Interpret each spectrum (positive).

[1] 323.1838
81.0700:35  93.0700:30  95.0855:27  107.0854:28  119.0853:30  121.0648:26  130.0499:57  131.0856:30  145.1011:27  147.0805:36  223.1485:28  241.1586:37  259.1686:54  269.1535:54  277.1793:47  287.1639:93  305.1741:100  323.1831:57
Neutral losses: H2O to 305.1741, 2 H2O to 287.1639, 3 H2O to 269.1535, CH2O2 + H2O to 259.1686. Fragments with one fitting formula: 145.1011 C11H13+, 131.0856 C10H11+, 130.0499 C5H8NO3+, 119.0853 C9H11+, 107.0854 C8H11+, 95.0855 C7H11+, 93.0700 C7H9+, 81.0700 C6H9+. No formula scored well. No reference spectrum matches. Retention 266 s.

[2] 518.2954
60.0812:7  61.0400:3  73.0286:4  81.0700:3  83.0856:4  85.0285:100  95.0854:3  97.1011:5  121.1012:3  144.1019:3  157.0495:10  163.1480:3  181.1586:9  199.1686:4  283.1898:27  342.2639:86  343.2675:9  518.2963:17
Neutral losses: C6H8O6 to 342.2639. Tentative formulas, best first: C25H44NO10+, score 0.74. Assuming C25H44NO10+: assigned ions: 342.2639 C19H36NO4+, 283.1898 C16H27O4+, 199.1686 C12H23O2+, 181.1586 C12H21O+, 157.0495 C7H9O4+, 97.1011 C7H13+, 85.0285 C4H5O2+. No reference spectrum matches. Retention 265 s.

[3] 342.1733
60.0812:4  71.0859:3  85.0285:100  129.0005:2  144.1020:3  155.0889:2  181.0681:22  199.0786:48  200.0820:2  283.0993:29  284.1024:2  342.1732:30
Ion formula probably C17H28NO4S+. This scan alone may not settle the call. Retention 260 s.
Peak assignments: 60.0812 C3H10N+; 85.0285 C4H5O2+; 181.0681 C10H13OS+; 199.0786 C10H15O2S+; 283.0993 C14H19O4S+; 342.1732 C17H28NO4S+ (precursor)

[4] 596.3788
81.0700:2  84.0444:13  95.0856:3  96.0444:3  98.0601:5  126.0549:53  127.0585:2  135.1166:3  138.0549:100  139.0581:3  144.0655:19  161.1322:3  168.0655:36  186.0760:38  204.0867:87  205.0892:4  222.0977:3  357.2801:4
[M+H]+ of C32H53NO9; a weak lead is CC(=O)NC1C(OC2CC3C4CCC(C(C)CCC(=O)O)C4(C)CCC3C3(C)CCC(O)CC23)OC(CO)C(O)C1O or something close to it. Likely class: Steroids and steroid derivatives. Retention 264 s.
Peak assignments: 84.0444 C4H6NO+; 98.0601 C5H8NO+; 126.0549 C6H8NO2+; 138.0549 C7H8NO2+; 144.0655 C6H10NO3+; 168.0655 C8H10NO3+; 186.0760 C8H12NO4+; 204.0867 C8H14NO5+; 357.2801 C24H37O2+
Candidates for C32H53NO9 [M+H]+, with the chance of each: CC(=O)NC1C(OC2CC3C4CCC(C(C)CCC(=O)O)C4(C)CCC3C3(C)CCC(O)CC23)OC(CO)C(O)C1O (0.11); CC(=O)NC1C(OC2CCC3(C)C(C2)CC(O)C2C3CCC3(C)C(C(C)CCC(=O)O)CCC23)OC(CO)C(O)C1O (0.08); CC(=O)NC1C(OC2CC3CC(O)CCC3(C)C3CCC4(C)C(C(C)CCC(=O)O)CCC4C23)OC(CO)C(O)C1O (0.05); CC(=O)NC1C(OC2CCC3(C)C(CCC4C3CC(O)C3(C)C(C(C)CCC(=O)O)CCC43)C2)OC(CO)C(O)C1O (0.05); CC(=O)NC1C(OC2CCC3(C)C(C2)C(O)CC2C4CCC(C(C)CCC(=O)O)C4(C)CCC23)OC(CO)C(O)C1O (0.04); other (0.67)

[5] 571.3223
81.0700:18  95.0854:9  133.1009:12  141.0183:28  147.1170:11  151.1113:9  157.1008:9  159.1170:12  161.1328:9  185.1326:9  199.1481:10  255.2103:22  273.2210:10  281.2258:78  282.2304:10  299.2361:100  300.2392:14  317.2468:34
Fragments with one fitting formula: 161.1328 C12H17+, 159.1170 C12H15+, 157.1008 C12H13+, 147.1170 C11H15+, 133.1009 C10H13+, 95.0854 C7H11+, 81.0700 C6H9+. Tentative formulas, best first: C28H47N2O10+, score 0.35. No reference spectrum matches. Retention 261 s.

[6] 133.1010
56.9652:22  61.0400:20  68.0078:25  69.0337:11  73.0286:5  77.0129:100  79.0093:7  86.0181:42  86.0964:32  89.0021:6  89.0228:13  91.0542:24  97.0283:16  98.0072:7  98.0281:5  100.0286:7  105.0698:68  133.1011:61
Neutral losses: C2H4 to 105.0698, C3H6 to 91.0542. Fragments with one fitting formula: 105.0698 C8H9+, 91.0542 C7H7+. No formula scored well. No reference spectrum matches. Retention 258 s.

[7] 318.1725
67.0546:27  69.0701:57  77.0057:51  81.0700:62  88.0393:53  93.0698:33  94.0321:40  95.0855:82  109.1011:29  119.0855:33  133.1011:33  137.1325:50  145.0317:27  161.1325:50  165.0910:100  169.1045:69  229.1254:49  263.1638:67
Ion formula probably C15H28NO4S+. Retention 258 s.
Peak assignments: 67.0546 C5H7+; 69.0701 C5H9+; 77.0057 C2H5OS+; 81.0700 C6H9+; 88.0393 C3H6NO2+; 93.0698 C7H9+; 94.0321 C2H8NOS+; 95.0855 C7H11+; 109.1011 C8H13+; 119.0855 C9H11+; 133.1011 C10H13+; 137.1325 C10H17+; 145.0317 C6H9O2S+; 161.1325 C12H17+; 165.0910 C10H13O2+; 169.1045 C10H17S+; 229.1254 C12H21O2S+

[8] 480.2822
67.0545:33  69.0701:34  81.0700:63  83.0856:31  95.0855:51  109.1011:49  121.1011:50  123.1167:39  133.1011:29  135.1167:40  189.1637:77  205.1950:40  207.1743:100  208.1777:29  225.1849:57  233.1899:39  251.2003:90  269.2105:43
Ion formula probably C22H42NO10+. This scan alone may not settle the call. Retention 262 s.
Peak assignments: 67.0545 C5H7+; 69.0701 C5H9+; 81.0700 C6H9+; 83.0856 C6H11+; 95.0855 C7H11+; 109.1011 C8H13+; 121.1011 C9H13+; 123.1167 C9H15+; 133.1011 C10H13+; 135.1167 C10H15+; 189.1637 C14H21+; 205.1950 C15H25+; 207.1743 C14H23O+; 225.1849 C14H25O2+; 233.1899 C16H25O+; 251.2003 C16H27O2+; 269.2105 C16H29O3+

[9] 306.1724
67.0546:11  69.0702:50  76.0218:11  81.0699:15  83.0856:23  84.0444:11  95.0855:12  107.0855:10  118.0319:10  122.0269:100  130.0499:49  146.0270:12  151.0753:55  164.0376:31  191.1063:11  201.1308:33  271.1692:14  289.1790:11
Tentative formulas, best first: C14H28NO4S+, score 0.85. Top candidate: [M+H]+ of C14H27NO4S. Assuming C14H28NO4S+: fragments: 201.1308 C11H21OS+, 191.1063 C12H15O2+, 164.0376 C5H10NO3S+, 151.0753 C9H11O2+, 146.0270 C5H8NO2S+, 130.0499 C5H8NO3+, 122.0269 C3H8NO2S+, 118.0319 C4H8NOS+, 107.0855 C8H11+, 95.0855 C7H11+, 84.0444 C4H6NO+, 83.0856 C6H11+, 81.0699 C6H9+, 76.0218 C2H6NS+, 69.0702 C5H9+, 67.0546 C5H7+. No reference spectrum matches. Retention 257 s.

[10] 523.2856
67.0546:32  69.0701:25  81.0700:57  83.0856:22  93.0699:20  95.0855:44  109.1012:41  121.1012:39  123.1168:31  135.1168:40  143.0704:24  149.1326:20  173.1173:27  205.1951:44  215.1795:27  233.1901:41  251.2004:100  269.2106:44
Ion C23H43N2O11+, likely [M+NH4]+ of C23H39NO11; structure open. Retention 263 s.
Peak assignments: 67.0546 C5H7+; 69.0701 C5H9+; 81.0700 C6H9+; 83.0856 C6H11+; 93.0699 C7H9+; 95.0855 C7H11+; 109.1012 C8H13+; 121.1012 C9H13+; 123.1168 C9H15+; 135.1168 C10H15+; 143.0704 C7H11O3+; 149.1326 C11H17+; 173.1173 C9H17O3+; 205.1951 C15H25+; 215.1795 C16H23+; 233.1901 C16H25O+; 251.2004 C16H27O2+; 269.2106 C16H29O3+

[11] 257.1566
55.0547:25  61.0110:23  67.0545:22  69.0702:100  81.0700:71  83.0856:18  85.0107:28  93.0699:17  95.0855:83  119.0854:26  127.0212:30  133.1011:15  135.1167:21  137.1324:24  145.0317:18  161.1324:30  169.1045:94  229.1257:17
Ion formula probably C14H25O2S+. Retention 266 s.
Peak assignments: 55.0547 C4H7+; 61.0110 C2H5S+; 67.0545 C5H7+; 69.0702 C5H9+; 81.0700 C6H9+; 83.0856 C6H11+; 85.0107 C4H5S+; 93.0699 C7H9+; 95.0855 C7H11+; 119.0854 C9H11+; 127.0212 C6H7OS+; 133.1011 C10H13+; 135.1167 C10H15+; 137.1324 C10H17+; 145.0317 C6H9O2S+; 161.1324 C12H17+; 169.1045 C10H17S+; 229.1257 C12H21O2S+

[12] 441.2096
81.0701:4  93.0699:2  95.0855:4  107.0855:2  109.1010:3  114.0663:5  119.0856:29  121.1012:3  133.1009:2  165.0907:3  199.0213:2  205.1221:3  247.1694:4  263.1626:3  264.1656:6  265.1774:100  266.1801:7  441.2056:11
Ion formula probably C20H34NaO9+. Another ion of the same compound would help confirm this. Retention 259 s.
Peak assignments: 81.0701 C6H9+; 119.0856 C9H11+; 265.1774 C14H26NaO3+; 441.2056 C20H34NaO9+ (precursor)

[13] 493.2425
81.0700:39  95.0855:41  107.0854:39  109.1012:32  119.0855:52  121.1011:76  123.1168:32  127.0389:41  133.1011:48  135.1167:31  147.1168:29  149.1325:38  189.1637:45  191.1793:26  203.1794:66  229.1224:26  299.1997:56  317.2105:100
Ion formula probably C26H37O9+. Retention 267 s.
Peak assignments: 81.0700 C6H9+; 95.0855 C7H11+; 107.0854 C8H11+; 109.1012 C8H13+; 119.0855 C9H11+; 121.1011 C9H13+; 123.1168 C9H15+; 127.0389 C6H7O3+; 133.1011 C10H13+; 135.1167 C10H15+; 147.1168 C11H15+; 149.1325 C11H17+; 189.1637 C14H21+; 191.1793 C14H23+; 203.1794 C15H23+; 229.1224 C15H17O2+; 299.1997 C20H27O2+; 317.2105 C20H29O3+

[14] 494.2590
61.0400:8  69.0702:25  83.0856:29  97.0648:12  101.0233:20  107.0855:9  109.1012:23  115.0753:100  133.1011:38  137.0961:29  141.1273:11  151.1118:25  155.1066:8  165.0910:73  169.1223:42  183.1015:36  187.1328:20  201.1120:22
Ion C22H40NO11+, likely [M+NH4]+ of C22H36O11; structure open. Retention 261 s.
Peak assignments: 69.0702 C5H9+; 83.0856 C6H11+; 97.0648 C6H9O+; 101.0233 C4H5O3+; 107.0855 C8H11+; 109.1012 C8H13+; 115.0753 C6H11O2+; 133.1011 C10H13+; 137.0961 C9H13O+; 141.1273 C9H17O+; 151.1118 C10H15O+; 155.1066 C9H15O2+; 165.0910 C10H13O2+; 169.1223 C10H17O2+; 183.1015 C10H15O3+; 187.1328 C10H19O3+; 201.1120 C10H17O4+

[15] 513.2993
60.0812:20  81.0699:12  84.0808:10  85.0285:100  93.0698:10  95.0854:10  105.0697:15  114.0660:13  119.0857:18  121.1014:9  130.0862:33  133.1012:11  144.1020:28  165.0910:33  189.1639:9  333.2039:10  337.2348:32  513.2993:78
Fragments with one fitting formula: 144.1020 C7H14NO2+, 133.1012 C10H13+, 121.1014 C9H13+, 119.0857 C9H11+, 114.0660 C4H8N3O+, 105.0697 C8H9+, 95.0854 C7H11+, 93.0698 C7H9+, 85.0285 C4H5O2+, 84.0808 C5H10N+, 81.0699 C6H9+, 60.0812 C3H10N+. No formula scored well. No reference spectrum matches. Retention 262 s.

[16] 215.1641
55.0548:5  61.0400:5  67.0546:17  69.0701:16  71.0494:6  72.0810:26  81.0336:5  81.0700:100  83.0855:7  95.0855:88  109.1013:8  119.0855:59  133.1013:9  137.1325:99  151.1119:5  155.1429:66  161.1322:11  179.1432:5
Ion C12H23O3+, likely [M+H]+ of C12H22O3; structure open. Retention 266 s.
Peak assignments: 55.0548 C4H7+; 67.0546 C5H7+; 69.0701 C5H9+; 71.0494 C4H7O+; 81.0336 C5H5O+; 81.0700 C6H9+; 83.0855 C6H11+; 95.0855 C7H11+; 109.1013 C8H13+; 119.0855 C9H11+; 133.1013 C10H13+; 137.1325 C10H17+; 151.1119 C10H15O+; 155.1429 C10H19O+; 161.1322 C12H17+; 179.1432 C12H19O+

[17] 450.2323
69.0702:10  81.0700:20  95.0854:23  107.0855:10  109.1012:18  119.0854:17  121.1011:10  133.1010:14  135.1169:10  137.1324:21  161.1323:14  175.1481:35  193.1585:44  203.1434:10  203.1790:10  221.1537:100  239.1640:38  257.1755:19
Ion formula probably C20H36NO10+. Another ion of the same compound would help confirm this. Retention 267 s.
Peak assignments: 69.0702 C5H9+; 81.0700 C6H9+; 95.0854 C7H11+; 107.0855 C8H11+; 109.1012 C8H13+; 119.0854 C9H11+; 121.1011 C9H13+; 133.1010 C10H13+; 135.1169 C10H15+; 137.1324 C10H17+; 161.1323 C12H17+; 175.1481 C13H19+; 193.1585 C13H21O+; 203.1434 C14H19O+; 203.1790 C15H23+; 221.1537 C14H21O2+; 239.1640 C14H23O3+; 257.1755 C14H25O4+

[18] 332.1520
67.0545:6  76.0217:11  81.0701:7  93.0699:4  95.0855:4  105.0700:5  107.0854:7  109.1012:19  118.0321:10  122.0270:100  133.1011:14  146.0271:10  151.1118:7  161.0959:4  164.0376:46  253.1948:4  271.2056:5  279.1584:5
Ion C15H26NO5S+, likely [M+H]+ of C15H25NO5S; structure open. Likely class: Carboxylic acids and derivatives. This scan alone may not settle the call. Retention 261 s.
Peak assignments: 67.0545 C5H7+; 76.0217 C2H6NS+; 81.0701 C6H9+; 93.0699 C7H9+; 95.0855 C7H11+; 105.0700 C8H9+; 107.0854 C8H11+; 109.1012 C8H13+; 118.0321 C4H8NOS+; 122.0270 C3H8NO2S+; 133.1011 C10H13+; 146.0271 C5H8NO2S+; 151.1118 C10H15O+; 161.0959 C11H13O+; 164.0376 C5H10NO3S+

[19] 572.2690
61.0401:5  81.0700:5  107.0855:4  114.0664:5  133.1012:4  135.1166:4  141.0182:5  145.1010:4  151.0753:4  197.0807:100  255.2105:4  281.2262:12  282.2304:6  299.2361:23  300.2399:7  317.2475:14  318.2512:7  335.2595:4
Ion formula probably C27H42NO12+. This scan alone may not settle the call. Retention 259 s.
Peak assignments: 81.0700 C6H9+; 107.0855 C8H11+; 133.1012 C10H13+; 141.0182 C6H5O4+; 197.0807 C10H13O4+; 255.2105 C19H27+; 281.2262 C21H29+; 299.2361 C21H31O+; 317.2475 C21H33O2+; 335.2595 C21H35O3+

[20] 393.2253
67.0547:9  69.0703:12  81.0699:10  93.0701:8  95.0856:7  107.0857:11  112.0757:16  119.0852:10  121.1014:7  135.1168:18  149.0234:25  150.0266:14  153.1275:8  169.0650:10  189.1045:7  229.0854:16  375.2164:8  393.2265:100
Ion formula probably C20H34NaO6+. Another ion of the same compound would help confirm this. Retention 267 s.
Peak assignments: 67.0547 C5H7+; 69.0703 C5H9+; 81.0699 C6H9+; 93.0701 C7H9+; 95.0856 C7H11+; 107.0857 C8H11+; 119.0852 C9H11+; 121.1014 C9H13+; 135.1168 C10H15+; 149.0234 C8H5O3+; 153.1275 C10H17O+; 169.0650 C12H9O+; 393.2265 C20H34NaO6+ (precursor)

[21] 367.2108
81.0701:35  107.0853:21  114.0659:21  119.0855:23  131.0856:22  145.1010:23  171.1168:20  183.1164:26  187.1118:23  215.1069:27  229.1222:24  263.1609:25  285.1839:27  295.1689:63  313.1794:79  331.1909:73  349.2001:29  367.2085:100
Neutral losses: H2O to 349.2001, 2 H2O to 331.1909, 3 H2O to 313.1794. Fragments with one fitting formula: 171.1168 C13H15+, 145.1010 C11H13+, 131.0856 C10H11+, 119.0855 C9H11+, 114.0659 C4H8N3O+, 107.0853 C8H11+, 81.0701 C6H9+. No formula scored well. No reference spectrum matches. Retention 257 s.

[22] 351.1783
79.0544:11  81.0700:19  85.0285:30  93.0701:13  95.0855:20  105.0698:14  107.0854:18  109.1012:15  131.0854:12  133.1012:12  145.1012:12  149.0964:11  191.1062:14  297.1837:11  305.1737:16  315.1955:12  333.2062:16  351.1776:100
Ion formula probably C17H28NaO6+. Another ion of the same compound would help confirm this. Retention 267 s.
Peak assignments: 79.0544 C6H7+; 81.0700 C6H9+; 85.0285 C4H5O2+; 93.0701 C7H9+; 95.0855 C7H11+; 105.0698 C8H9+; 107.0854 C8H11+; 109.1012 C8H13+; 131.0854 C10H11+; 133.1012 C10H13+; 145.1012 C11H13+; 149.0964 C10H13O+; 191.1062 C12H15O2+; 305.1737 C16H26NaO4+; 351.1776 C17H28NaO6+ (precursor)

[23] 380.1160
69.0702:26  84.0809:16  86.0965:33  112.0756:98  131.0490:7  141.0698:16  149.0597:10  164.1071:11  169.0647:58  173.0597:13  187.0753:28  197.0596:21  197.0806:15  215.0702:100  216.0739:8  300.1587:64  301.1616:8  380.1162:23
Ion C18H22NO6S+, likely [M+H]+ of C18H21NO6S; structure open. Retention 258 s.
Peak assignments: 69.0702 C5H9+; 84.0809 C5H10N+; 86.0965 C5H12N+; 112.0756 C6H10NO+; 131.0490 C9H7O+; 141.0698 C11H9+; 149.0597 C9H9O2+; 164.1071 C10H14NO+; 169.0647 C12H9O+; 173.0597 C11H9O2+; 187.0753 C12H11O2+; 197.0596 C13H9O2+; 197.0806 C10H13O4+; 215.0702 C13H11O3+; 300.1587 C18H22NO3+; 380.1162 C18H22NO6S+ (precursor)
Candidates for C18H21NO6S [M+H]+, with the chance of each: O=C(C=CC=CC=Cc1ccc(OS(=O)(=O)O)c(O)c1)N1CCCCC1 (in silico) (0.05); O=C(C=CC=CC=Cc1ccc(O)c(OS(=O)(=O)O)c1)N1CCCCC1 (in silico) (0.05); other (0.90)

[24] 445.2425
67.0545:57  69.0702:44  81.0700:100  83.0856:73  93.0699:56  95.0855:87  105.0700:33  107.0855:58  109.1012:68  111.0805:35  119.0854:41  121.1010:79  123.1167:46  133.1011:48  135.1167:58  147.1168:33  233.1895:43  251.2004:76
Composition C22H37O9+; not identified further. This scan alone may not settle the call. Retention 264 s.
Peak assignments: 67.0545 C5H7+; 69.0702 C5H9+; 81.0700 C6H9+; 83.0856 C6H11+; 93.0699 C7H9+; 95.0855 C7H11+; 105.0700 C8H9+; 107.0855 C8H11+; 109.1012 C8H13+; 111.0805 C7H11O+; 119.0854 C9H11+; 121.1010 C9H13+; 123.1167 C9H15+; 133.1011 C10H13+; 135.1167 C10H15+; 147.1168 C11H15+; 233.1895 C16H25O+; 251.2004 C16H27O2+

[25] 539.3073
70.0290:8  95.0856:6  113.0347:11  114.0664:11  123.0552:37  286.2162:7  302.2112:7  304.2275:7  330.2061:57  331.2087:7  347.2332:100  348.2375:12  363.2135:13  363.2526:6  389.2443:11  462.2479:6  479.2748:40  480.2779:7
Fragments with one fitting formula: 113.0347 C4H5N2O2+, 95.0856 C7H11+, 70.0290 C3H4NO+. Tentative formulas, best first: C26H43N4O8+, score 0.23. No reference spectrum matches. Retention 264 s.

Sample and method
Species: Homo sapiens
MS platform: Q Exactive
Material: urine
Method: C18 RP-UHPLC, positive mode, Q Exactive
Study: IIN - Seed Urine Data
Repository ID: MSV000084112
